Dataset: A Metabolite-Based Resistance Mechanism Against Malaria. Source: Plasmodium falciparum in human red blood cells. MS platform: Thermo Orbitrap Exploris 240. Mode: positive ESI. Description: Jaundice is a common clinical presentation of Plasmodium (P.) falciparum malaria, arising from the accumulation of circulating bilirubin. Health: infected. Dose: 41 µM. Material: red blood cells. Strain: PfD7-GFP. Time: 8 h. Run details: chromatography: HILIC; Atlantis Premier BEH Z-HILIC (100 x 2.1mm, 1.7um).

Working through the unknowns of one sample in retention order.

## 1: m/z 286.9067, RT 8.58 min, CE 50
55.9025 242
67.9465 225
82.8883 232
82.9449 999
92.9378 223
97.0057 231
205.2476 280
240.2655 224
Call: Reads as inorganic or metal-containing ion.

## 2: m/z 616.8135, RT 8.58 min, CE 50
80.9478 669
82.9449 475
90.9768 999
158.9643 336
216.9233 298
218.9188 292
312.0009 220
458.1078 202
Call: Reads as inorganic or metal-containing ion.

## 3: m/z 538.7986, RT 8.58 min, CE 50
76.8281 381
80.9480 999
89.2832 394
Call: Reads as inorganic or metal-containing ion. This scan alone may not settle the call.

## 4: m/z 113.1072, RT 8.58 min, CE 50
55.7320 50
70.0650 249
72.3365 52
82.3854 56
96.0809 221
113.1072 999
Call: Ion formula C6H13N2+; adduct and structure open.
Chance of each structure for C6H12N2 [M+H]+: 6% 2,4,5-trimethyl-2,3-dihydro-1H-imidazole, CC1=C(C)NC(C)N1 | 6% 5,6-dimethyl-1,2,3,6-tetrahydropyrazine, CC1=NCCNC1C | 6% 1,2,3,6,7,8-hexahydro-1,4-diazocine, C1=NCCNCCC1 | 3% 1-[(2R)-pyrrolidin-2-yl]ethanimine, CC(=N)C1CCCN1 | 79% none of these
Peaks: 70.0650: C4H8N+ loss of C2H5N | 96.0809: C6H10N+ loss of NH3 | 113.1072: precursor

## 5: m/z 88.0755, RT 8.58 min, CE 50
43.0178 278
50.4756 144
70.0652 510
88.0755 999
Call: Likely formula C4H9NO ([M+H]+, ion C4H10NO+).
Chance of each structure for C4H9NO [M+H]+: 24% Dimethylacetamide, CC(=O)N(C)C | 7% 3-aminobutan-2-one, CC(=O)C(C)N | 4% pyrrolidin-3-ol, OC1CCNC1 | 3% 2-(1-Aziridinyl)ethanol, OCCN1CC1 | 62% none of these
Peaks: 43.0178: C2H3O+ loss of C2H7N | 70.0652: C4H8N+ loss of H2O | 88.0755: precursor

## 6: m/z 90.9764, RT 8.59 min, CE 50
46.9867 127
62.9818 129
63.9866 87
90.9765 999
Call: Reads as inorganic or metal-containing ion. This scan alone may not settle the call.

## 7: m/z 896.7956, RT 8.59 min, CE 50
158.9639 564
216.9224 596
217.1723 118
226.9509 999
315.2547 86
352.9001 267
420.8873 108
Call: Likely salt cluster ion: C12H12O24ClNa14+.

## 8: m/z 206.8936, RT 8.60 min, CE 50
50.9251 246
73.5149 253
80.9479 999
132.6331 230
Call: Reads as inorganic or metal-containing ion.

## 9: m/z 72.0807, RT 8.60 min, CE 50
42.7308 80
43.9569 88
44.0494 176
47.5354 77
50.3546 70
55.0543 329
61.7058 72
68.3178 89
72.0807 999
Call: Likely formula C4H9N ([M+H]+, ion C4H10N+).
Chance of each structure for C4H9N [M+H]+: 18% Pyrrolidine, C1CCNC1 | 82% none of these
Peaks: 44.0494: C2H6N+ loss of C2H4 | 55.0543: C4H7+ loss of NH3 | 72.0807: precursor

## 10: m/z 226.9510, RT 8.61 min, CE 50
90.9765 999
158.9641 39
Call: Likely salt cluster ion: C3H3O6Na4+.

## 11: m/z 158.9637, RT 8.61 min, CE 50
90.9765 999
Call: Reads as inorganic or metal-containing ion.

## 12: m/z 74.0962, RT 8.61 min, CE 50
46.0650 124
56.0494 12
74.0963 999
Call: Ion formula C4H12N+; adduct and structure open. Likely class: Organonitrogen compounds. Possibly formed in the source.
Peaks: 46.0650: C2H8N+ loss of C2H4 | 74.0963: precursor

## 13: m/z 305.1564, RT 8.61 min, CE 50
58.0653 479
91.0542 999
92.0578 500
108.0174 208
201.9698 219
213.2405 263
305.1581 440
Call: Low-mass fragments fit 91.0542 C7H7+, 58.0653 C3H8N+. Formula: undetermined. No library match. The spectrum may be mixed.

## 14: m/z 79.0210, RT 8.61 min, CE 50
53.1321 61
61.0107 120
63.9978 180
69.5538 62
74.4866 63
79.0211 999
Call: [M+H]+ of C2H6OS, probably Dimethyl sulfoxide, C[S+](C)[O-].
Chance of each structure for C2H6OS [M+H]+: 90% Dimethyl sulfoxide, C[S+](C)[O-] | 10% none of these
Peaks: 61.0107: C2H5S+ loss of H2O | 79.0211: precursor

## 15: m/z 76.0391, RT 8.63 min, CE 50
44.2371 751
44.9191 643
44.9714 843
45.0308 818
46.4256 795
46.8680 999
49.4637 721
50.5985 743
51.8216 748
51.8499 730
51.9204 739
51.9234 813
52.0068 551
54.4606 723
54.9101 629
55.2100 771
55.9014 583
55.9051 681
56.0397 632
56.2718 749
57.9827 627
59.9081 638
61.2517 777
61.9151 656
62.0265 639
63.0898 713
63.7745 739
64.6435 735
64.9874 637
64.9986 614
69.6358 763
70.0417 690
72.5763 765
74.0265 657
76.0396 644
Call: Ion formula probably C2H6NO2+. This scan alone may not settle the call. Much of the strong signal is not assigned to this ion.

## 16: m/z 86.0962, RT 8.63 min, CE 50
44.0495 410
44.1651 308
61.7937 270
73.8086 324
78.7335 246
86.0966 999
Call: Ion formula C5H12N+; adduct and structure open. This scan alone may not settle the call.
